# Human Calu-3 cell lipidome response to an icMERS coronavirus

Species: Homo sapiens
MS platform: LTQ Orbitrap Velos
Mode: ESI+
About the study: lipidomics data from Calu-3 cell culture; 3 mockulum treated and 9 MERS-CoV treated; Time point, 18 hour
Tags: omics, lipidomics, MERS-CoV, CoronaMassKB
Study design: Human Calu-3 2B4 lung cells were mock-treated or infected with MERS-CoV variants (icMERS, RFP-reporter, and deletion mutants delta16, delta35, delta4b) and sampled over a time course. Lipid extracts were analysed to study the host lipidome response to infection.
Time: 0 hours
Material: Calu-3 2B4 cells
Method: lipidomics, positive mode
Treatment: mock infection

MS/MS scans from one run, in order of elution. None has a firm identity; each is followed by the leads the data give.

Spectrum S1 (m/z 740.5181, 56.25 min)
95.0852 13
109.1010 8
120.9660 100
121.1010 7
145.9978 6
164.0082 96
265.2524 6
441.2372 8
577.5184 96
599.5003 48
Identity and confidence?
The ion is C39H76NNaO8P+. Likely class: Glycerophospholipids. (p = 0.93).
Assigned peaks: 599.5003 C37H68NaO4+ (C2H8NO4P lost) | 441.2372 C21H39NaO6P+ | 265.2524 C18H33O+ | 164.0082 C2H8NNaO4P+ | 145.9978 C2H6NNaO3P+ | 121.1010 C9H13+ | 109.1010 C8H13+ | 95.0852 C7H11+

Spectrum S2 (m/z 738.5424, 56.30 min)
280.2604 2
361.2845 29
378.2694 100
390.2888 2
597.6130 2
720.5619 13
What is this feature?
Ion formula probably C42H77NO7P+. Likely class: Glycerophospholipids. A better scan would help confirm this. (p = 0.75)

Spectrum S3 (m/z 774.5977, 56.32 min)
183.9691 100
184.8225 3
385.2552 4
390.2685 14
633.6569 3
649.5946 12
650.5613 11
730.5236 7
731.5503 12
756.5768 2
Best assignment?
Ion formula probably C43H85NO8P+. A better scan would help confirm this. Some main peaks are unassigned, so the spectrum may be mixed.

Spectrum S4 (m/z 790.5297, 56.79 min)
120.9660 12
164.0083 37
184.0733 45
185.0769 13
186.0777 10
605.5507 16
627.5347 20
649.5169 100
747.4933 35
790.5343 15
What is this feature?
Ion formula probably C43H78NNaO8P+. (p = 0.30).
Assigned peaks: 790.5343 C43H78NNaO8P+ (precursor) | 747.4933 C41H73NaO8P+ (C2H5N lost) | 627.5347 C41H71O4+ (C2H7NNaO4P lost) | 605.5507 C39H73O4+ (C4H5NNaO4P lost) | 164.0083 C2H8NNaO4P+

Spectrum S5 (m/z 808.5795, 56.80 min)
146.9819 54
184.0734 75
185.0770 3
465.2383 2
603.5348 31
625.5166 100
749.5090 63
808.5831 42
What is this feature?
Ion formula probably C44H84NNaO8P+. Likely class: Glycerophospholipids. (p = 0.77).
Assigned peaks: 808.5831 C44H84NNaO8P+ (precursor) | 749.5090 C41H75NaO8P+ (C3H9N lost) | 603.5348 C39H71O4+ | 146.9819 C2H5NaO4P+

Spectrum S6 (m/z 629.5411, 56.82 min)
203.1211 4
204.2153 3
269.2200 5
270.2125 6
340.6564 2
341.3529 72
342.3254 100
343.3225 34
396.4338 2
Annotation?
Ion formula probably C41H71O4+. The selected precursor is its M+2 isotope peak.

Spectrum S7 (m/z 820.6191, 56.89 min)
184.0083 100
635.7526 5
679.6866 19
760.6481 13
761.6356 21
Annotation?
Ion formula probably C48H87NO7P+. A better scan would help confirm this.

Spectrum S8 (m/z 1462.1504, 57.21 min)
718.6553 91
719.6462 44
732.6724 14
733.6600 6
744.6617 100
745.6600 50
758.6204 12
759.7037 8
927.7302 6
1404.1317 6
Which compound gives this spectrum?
Ion formula probably C80H164N2NaO14P2+. This ion alone may not settle the call. Some main peaks are unassigned, so the spectrum may be mixed.
